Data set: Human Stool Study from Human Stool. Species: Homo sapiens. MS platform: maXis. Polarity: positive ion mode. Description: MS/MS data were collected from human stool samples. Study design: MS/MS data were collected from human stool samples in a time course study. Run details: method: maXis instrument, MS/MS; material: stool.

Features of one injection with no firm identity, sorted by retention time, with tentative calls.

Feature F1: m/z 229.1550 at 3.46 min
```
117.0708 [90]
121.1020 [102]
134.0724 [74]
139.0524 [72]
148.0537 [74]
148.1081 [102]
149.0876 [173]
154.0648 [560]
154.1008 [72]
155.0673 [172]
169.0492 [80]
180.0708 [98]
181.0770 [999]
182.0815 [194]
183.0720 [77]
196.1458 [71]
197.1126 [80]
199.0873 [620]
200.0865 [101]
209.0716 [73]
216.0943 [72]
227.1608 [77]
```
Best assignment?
Small ions: 121.1020 C9H13+. No formula scored well. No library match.

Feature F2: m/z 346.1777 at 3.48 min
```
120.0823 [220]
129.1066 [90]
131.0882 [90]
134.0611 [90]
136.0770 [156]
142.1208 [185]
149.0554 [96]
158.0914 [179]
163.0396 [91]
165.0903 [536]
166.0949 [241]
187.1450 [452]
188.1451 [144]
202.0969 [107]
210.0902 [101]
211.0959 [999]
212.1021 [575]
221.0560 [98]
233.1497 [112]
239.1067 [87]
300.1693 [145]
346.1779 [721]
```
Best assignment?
Best ion formula, uncertain: C21H25NNaO2+. Another ion of the same compound would help confirm this.

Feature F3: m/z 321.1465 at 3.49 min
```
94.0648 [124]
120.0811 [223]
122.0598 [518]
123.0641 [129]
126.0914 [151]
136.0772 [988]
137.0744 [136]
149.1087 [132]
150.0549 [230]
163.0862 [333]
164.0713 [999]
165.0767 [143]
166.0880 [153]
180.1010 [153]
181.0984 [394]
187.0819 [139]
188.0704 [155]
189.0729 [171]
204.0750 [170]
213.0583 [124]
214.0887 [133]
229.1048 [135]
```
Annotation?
Formula candidates: C13H25N2O5S+, score 0.12. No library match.

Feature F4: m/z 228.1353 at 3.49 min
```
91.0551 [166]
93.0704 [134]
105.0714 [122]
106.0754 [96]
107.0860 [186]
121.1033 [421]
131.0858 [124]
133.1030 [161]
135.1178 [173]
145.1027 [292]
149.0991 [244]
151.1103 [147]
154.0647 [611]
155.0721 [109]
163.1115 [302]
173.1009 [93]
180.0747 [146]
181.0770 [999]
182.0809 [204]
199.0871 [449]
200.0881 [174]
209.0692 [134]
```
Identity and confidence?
Small ions: 135.1178 C10H15+, 107.0860 C8H11+. No formula scored well. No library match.

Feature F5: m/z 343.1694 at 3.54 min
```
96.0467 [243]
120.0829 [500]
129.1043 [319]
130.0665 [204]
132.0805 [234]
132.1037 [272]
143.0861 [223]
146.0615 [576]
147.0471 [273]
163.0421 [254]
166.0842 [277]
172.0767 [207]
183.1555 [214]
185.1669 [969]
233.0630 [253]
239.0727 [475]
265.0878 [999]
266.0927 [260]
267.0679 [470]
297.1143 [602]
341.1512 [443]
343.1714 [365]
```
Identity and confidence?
Small ions: 132.1037 C6H14NO2+. No formula scored well. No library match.

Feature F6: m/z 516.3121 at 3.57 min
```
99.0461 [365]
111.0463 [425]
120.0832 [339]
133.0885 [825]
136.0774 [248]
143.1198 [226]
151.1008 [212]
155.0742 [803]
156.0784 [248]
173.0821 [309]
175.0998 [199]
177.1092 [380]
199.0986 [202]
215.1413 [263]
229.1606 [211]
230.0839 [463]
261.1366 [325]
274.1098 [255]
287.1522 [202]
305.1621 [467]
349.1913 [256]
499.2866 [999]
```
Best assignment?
Neutral losses: NH3 to 499.2866. Small ions: 143.1198 C7H15N2O+. No formula scored well. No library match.

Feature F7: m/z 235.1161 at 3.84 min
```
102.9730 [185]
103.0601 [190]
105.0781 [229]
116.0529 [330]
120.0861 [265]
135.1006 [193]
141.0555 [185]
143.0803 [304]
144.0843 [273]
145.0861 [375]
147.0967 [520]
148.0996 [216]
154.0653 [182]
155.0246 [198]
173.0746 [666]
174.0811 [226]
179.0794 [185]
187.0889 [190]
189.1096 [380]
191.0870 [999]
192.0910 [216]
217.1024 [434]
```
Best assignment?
Neutral losses: CH2O2 to 189.1096. Small ions: 135.1006 C6H15O3+. No formula scored well. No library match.

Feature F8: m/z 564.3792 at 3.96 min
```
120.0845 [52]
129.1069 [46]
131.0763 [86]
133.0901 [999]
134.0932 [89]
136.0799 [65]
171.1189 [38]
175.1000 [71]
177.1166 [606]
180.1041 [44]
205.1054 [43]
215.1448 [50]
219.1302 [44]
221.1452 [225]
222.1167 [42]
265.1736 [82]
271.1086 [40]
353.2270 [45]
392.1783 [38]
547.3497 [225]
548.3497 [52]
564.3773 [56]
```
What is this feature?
Neutral losses: NH3 to 547.3497. Best ion formula, uncertain: C28H54NO10+. This spectrum alone may not be enough to confirm it.

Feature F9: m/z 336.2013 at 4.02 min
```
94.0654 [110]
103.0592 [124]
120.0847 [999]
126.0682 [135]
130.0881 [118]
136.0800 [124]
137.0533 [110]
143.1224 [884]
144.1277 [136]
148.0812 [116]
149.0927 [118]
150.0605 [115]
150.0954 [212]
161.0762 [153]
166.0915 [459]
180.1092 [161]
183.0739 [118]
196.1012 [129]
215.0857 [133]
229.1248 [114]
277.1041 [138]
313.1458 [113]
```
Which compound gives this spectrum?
Small ions: 130.0881 C6H12NO2+. No formula scored well. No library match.

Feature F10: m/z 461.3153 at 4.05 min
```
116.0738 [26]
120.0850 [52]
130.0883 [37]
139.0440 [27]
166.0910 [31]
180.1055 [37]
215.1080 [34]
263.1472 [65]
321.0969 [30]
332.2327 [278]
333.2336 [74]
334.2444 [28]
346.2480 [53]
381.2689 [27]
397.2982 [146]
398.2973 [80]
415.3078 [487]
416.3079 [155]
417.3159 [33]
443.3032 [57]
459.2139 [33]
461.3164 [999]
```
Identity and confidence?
Neutral losses: H2O to 443.3032, CH2O2 to 415.3078, CH2O2 + H2O to 397.2982. Formula candidates: C22H45N4O4S+, score 0.37. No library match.

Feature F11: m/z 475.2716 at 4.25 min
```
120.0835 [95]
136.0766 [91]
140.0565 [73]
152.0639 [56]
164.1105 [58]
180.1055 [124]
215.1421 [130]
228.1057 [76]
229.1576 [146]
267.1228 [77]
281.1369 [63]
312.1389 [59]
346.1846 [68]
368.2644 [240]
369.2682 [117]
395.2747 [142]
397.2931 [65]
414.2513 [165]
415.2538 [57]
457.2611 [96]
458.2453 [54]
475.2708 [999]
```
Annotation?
Neutral losses: NH3 to 458.2453, H2O to 457.2611. Formula candidates: C23H40N4NaO3S+, score 0.20. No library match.

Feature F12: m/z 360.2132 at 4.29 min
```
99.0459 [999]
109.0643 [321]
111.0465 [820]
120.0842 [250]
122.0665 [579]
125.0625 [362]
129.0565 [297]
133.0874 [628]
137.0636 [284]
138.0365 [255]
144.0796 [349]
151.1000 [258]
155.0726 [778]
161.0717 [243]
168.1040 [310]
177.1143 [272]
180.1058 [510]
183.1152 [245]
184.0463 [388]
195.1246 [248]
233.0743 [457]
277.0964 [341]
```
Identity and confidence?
Small ions: 99.0459 C5H7O2+. No formula scored well. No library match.

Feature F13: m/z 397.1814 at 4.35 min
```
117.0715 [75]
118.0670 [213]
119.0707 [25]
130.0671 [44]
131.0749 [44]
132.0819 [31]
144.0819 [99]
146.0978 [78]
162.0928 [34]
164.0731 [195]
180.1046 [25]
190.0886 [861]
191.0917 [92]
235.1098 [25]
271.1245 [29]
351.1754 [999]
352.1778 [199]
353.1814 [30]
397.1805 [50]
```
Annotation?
Neutral losses: CH2O2 to 351.1754. Formula candidates: C19H29N2O5S+, score 0.12. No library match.

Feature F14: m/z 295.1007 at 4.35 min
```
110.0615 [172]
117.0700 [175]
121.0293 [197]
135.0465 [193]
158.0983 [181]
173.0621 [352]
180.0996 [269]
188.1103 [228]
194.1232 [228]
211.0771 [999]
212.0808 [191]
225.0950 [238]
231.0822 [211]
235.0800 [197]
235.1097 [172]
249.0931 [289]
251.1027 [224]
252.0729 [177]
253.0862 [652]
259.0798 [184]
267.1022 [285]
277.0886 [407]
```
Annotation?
Neutral losses: H2O to 277.0886, 2 H2O to 259.0798, CH2O2 to 249.0931, C2H4O2 to 235.0800. No formula scored well. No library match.

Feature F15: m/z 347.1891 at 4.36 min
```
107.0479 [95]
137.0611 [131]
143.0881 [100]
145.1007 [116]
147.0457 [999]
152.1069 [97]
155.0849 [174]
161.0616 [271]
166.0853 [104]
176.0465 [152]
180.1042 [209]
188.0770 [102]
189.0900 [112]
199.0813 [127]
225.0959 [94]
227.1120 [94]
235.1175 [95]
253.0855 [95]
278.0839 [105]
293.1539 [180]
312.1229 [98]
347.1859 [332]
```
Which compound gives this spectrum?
Best ion formula, uncertain: C20H27O5+. A better scan would help confirm this.

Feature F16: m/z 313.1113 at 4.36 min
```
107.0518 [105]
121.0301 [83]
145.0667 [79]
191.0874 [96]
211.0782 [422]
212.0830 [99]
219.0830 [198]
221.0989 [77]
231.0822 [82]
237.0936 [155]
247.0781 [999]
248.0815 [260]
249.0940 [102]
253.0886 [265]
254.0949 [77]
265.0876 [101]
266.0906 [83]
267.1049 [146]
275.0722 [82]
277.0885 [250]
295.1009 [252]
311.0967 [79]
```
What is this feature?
Neutral losses: H2O to 295.1009, 2 H2O to 277.0885, CH2O2 to 267.1049, C2H4O2 to 253.0886. Formula candidates: C15H21O5S+, score 0.19. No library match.

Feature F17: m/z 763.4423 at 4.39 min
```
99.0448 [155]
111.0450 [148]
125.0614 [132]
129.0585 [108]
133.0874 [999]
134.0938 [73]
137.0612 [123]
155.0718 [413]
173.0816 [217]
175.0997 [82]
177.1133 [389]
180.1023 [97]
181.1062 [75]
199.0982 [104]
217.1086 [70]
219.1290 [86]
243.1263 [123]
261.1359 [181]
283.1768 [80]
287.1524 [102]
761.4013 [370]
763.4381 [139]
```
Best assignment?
Small ions: 125.0614 C7H9O2+. No formula scored well. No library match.

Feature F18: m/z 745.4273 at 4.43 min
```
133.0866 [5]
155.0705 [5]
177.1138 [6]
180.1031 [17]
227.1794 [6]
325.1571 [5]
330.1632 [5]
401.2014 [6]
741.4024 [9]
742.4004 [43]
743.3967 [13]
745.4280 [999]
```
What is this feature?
Best ion formula, uncertain: C32H66NaO17+. A better scan would help confirm this.

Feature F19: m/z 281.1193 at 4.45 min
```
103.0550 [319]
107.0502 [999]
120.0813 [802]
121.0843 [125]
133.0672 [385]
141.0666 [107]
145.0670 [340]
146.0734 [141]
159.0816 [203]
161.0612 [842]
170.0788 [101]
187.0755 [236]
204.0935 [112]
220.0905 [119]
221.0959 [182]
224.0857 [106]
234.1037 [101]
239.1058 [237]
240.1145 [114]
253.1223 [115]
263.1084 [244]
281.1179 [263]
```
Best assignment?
Neutral losses: H2O to 263.1084, CO to 253.1223. No formula scored well. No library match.

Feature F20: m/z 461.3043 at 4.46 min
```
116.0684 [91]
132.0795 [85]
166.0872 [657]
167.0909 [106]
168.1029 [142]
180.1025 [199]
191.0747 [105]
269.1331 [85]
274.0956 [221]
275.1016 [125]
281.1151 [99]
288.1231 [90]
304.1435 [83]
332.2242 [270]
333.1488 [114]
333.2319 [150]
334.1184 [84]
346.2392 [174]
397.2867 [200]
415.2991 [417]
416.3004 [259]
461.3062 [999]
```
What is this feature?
Neutral losses: CH2O2 to 415.2991, CH2O2 + H2O to 397.2867. Formula candidates: C26H41N2O5+, score 0.21. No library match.

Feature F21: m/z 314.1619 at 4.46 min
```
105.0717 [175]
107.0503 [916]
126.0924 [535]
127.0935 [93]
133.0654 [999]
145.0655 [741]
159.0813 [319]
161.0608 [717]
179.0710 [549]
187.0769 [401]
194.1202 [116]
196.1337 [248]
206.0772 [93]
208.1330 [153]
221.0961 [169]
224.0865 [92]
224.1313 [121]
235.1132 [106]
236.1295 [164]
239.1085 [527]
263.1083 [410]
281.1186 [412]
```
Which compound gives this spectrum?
No formula scored well. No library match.

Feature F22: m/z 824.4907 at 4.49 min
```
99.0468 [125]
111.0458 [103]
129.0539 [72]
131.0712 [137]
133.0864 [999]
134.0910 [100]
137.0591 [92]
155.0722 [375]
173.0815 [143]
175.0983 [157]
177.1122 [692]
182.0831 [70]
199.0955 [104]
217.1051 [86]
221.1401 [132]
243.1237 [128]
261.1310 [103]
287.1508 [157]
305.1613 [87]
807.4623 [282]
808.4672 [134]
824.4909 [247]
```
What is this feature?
Neutral losses: NH3 to 807.4623. Best ion formula, uncertain: C36H74NO19+.
